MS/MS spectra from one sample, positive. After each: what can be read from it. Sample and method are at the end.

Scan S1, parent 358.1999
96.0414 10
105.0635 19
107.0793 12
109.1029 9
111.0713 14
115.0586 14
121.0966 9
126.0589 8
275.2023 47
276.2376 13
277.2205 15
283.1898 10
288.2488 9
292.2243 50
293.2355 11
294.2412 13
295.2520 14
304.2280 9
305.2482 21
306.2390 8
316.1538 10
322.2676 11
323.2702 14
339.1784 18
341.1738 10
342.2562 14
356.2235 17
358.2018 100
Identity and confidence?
Neutral losses: NH3 to 341.1738, C3H6 to 316.1538. Low-mass fragments fit 107.0793 C3H11N2O2+, 105.0635 C3H9N2O2+. Formula: undetermined. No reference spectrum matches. Eluted at 14.2 min.

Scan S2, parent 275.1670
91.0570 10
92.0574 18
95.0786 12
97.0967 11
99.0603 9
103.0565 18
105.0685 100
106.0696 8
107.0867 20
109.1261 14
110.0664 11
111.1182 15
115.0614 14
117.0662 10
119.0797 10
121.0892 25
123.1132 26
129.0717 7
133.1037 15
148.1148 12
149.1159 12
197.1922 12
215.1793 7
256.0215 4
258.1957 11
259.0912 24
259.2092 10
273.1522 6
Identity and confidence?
Low-mass fragments fit 149.1159 C7H17O3+, 107.0867 C8H11+. Formula: undetermined. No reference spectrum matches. Eluted at 14.3 min.

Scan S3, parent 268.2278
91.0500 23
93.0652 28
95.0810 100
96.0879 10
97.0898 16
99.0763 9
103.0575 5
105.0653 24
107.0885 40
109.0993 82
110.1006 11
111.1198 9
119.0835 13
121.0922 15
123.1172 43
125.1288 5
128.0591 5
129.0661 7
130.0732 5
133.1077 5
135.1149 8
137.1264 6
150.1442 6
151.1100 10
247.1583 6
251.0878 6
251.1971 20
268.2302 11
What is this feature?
Composition C16H30NO2+; not identified further. Some main peaks are unassigned, so the spectrum may be mixed. Eluted at 14.3 min.

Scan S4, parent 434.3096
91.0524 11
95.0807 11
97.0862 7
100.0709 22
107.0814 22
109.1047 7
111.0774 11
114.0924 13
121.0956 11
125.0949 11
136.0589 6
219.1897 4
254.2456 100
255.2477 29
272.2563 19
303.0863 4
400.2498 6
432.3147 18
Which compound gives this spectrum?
Neutral losses: C6H10O5 to 272.2563, C6H12O6 to 254.2456. Low-mass fragments fit 114.0924 C6H12NO+. Formula: undetermined. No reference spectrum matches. Eluted at 14.3 min.

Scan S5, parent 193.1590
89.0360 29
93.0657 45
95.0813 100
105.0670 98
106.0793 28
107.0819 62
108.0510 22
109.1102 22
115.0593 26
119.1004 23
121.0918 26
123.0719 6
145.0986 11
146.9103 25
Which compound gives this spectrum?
Tentative composition C13H21O+. The call may need more than this one scan. Some main peaks are unassigned, so the spectrum may be mixed. Eluted at 14.3 min.

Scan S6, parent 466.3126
319.2342 9
337.2533 33
338.2482 9
412.2809 100 C26H38NO3+ (loss of 3 H2O)
413.2823 22
430.2900 29 C26H40NO4+ (loss of 2 H2O)
431.2764 6 C26H39O5+ (loss of H2O + NH3)
449.2976 5
464.2956 6
466.3115 7 C26H44NO6+ precursor
What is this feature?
[M+H]+ of C26H43NO6; best candidate, uncertain: glycocholic acid, CC(CCC(=O)NCC(=O)O)C1CCC2C3C(O)CC4CC(O)CCC4(C)C3CC(O)C12C. Likely class: Steroids and steroid derivatives. Confidence 0.55. Eluted at 14.4 min.
Ranked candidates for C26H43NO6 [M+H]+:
glycocholic acid, CC(CCC(=O)NCC(=O)O)C1CCC2C3C(O)CC4CC(O)CCC4(C)C3CC(O)C12C, p=0.55
CC(CCC(=O)NCC(=O)O)C1CCC2C3(O)CCC4CC(O)CCC4(C)C3CC(O)C12C, p=0.12
none of these, p=0.33

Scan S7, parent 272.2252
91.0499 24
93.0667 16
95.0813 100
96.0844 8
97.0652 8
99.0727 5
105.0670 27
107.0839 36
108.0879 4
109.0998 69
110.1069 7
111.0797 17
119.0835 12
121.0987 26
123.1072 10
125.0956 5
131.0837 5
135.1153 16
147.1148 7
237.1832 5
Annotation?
C15H30NO3+; most likely C15H26O3 as [M+NH4]+. No structure assigned. Some main peaks are unassigned, so the spectrum may be mixed. Eluted at 14.5 min.

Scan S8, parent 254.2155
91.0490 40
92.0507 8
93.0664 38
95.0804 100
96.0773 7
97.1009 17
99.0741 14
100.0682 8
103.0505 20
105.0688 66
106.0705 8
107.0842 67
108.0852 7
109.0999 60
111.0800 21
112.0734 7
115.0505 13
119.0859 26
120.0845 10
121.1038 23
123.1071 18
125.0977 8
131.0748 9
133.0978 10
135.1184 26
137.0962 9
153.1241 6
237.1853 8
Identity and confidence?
Formula: undetermined. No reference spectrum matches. Eluted at 14.5 min.

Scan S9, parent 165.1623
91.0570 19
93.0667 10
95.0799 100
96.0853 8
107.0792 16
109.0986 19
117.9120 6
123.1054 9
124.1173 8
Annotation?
Neutral losses: C4H8 to 109.0986. Formula: undetermined. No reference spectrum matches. Eluted at 14.5 min.

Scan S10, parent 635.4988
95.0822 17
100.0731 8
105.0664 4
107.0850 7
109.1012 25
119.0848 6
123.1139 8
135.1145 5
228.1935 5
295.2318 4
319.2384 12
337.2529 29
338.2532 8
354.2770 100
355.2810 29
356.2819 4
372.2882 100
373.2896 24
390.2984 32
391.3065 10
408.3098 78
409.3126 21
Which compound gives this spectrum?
Low-mass fragments fit 109.1012 C8H13+. Formula candidates: C37H67N2O6+ (score 0.30, explains 89%). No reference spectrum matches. Eluted at 14.5 min.

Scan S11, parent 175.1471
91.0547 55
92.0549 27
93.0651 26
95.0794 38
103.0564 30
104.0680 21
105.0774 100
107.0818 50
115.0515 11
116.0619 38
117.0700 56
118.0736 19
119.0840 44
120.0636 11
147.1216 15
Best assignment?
Neutral losses: C4H8 to 119.0840. Formula: undetermined. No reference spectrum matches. Eluted at 14.6 min.

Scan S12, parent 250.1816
93.0735 23
95.0850 100 C7H11+
97.0573 20
97.1026 18 C7H13+
106.0741 14
107.0886 14
109.1002 35 C8H13+
111.1085 21
113.0183 19
123.1459 17
133.1044 12
135.1017 20
139.1127 20 C9H15O+
217.1830 17
250.1815 63 C15H24NO2+ precursor
What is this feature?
Tentative composition C15H24NO2+. Confidence 0.66. Eluted at 14.6 min.

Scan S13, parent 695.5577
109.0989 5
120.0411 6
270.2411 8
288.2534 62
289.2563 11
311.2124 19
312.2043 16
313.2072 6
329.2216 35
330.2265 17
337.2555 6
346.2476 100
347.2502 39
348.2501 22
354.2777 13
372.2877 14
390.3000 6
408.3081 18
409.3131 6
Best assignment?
Formula candidates: C40H75N2O7+ (score 0.08, explains 100%). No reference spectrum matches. Eluted at 14.6 min.

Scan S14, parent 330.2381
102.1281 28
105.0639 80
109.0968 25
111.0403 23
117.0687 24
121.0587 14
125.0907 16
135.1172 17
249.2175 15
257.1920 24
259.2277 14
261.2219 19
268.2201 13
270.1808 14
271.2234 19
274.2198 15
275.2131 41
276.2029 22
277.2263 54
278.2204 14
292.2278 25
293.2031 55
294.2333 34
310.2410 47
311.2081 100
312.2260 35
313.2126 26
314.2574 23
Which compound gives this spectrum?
Neutral losses: NH3 to 313.2126, H2O to 312.2260, 3 H2O to 276.2029. Low-mass fragments fit 135.1172 C10H15+, 105.0639 C3H9N2O2+, 102.1281 C6H16N+. Formula: undetermined. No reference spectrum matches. Eluted at 14.6 min.

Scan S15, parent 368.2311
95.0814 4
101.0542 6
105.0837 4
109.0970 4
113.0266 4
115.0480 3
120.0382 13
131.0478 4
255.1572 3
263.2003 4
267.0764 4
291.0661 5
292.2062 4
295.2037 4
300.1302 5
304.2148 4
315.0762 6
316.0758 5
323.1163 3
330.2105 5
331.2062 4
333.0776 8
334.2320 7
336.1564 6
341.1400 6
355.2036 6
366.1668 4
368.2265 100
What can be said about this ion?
Neutral losses: CH2O2 + H2O to 304.2148. Low-mass fragments fit 115.0480 C4H7N2O2+. Formula: undetermined. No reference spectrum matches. Eluted at 14.6 min.

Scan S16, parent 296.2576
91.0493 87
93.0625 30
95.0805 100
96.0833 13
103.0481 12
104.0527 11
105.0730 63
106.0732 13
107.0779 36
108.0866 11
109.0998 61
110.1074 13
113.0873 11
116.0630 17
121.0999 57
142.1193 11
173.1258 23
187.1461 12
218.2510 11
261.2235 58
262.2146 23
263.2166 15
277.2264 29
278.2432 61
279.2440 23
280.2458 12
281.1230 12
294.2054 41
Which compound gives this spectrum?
Neutral losses: H2O to 278.2432. Formula: undetermined. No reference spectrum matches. Eluted at 14.7 min.

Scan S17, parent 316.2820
91.0493 12
93.0683 9 C7H9+
95.0807 23
97.0612 15
100.0765 10 C5H10NO+
105.0671 29
107.0826 12
109.1011 34 C8H13+
111.0909 5
114.0880 12
119.0792 11
120.0871 6
121.1002 8 C9H13+
123.1122 5
129.1266 4 C8H17O+
133.1003 9 C10H13+
145.0989 6 C11H13+
261.2411 7 C15H33O3+ (loss of C3H5N)
262.2153 5
263.2345 68 C18H31O+ (loss of 2 H2O + NH3)
264.2456 18
278.2509 8
279.2430 11
280.2610 100 C18H34NO+ (loss of 2 H2O)
281.2621 17
282.2698 5
298.2620 6
Identity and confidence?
Tentative composition C18H38NO3+. This scan alone may not settle the call. Confidence 0.82. Eluted at 14.7 min.

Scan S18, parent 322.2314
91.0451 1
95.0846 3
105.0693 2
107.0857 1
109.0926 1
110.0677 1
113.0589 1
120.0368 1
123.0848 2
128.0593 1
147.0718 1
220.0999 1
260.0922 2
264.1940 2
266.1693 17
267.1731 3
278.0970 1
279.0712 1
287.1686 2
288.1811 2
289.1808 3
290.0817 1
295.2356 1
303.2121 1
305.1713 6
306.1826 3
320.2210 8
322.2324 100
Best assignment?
Neutral losses: C4H8 to 266.1693. Low-mass fragments fit 107.0857 C8H11+. Formula: undetermined. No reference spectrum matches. Eluted at 14.8 min.

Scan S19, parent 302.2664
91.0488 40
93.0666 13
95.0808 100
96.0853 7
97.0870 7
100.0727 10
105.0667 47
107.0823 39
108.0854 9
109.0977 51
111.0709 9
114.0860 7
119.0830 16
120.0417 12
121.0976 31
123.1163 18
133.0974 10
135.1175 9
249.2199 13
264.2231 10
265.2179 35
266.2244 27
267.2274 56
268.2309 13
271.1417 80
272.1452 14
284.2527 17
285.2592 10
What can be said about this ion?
Neutral losses: H2O to 284.2527, H2O + NH3 to 267.2274. Formula: undetermined. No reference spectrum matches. Eluted at 14.8 min.

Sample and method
Organism or sample type: Bacteria (unidentified marine isolate)
MS platform: micrOTOF-Q II
Study design: Marine bacteria isolates were grown in A1 liquid medium and extracted with ethyl acetate for molecular networking. Isolates are annotated with insecticidal and cytotoxic activity and origin.
Insecticidal activity class: C
Material: bacterial culture extract
Medium: A1 liquid medium
Extract: ethyl acetate
Method: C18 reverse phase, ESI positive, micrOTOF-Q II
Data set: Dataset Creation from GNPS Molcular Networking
Tags: Marine, Bacteria
MassIVE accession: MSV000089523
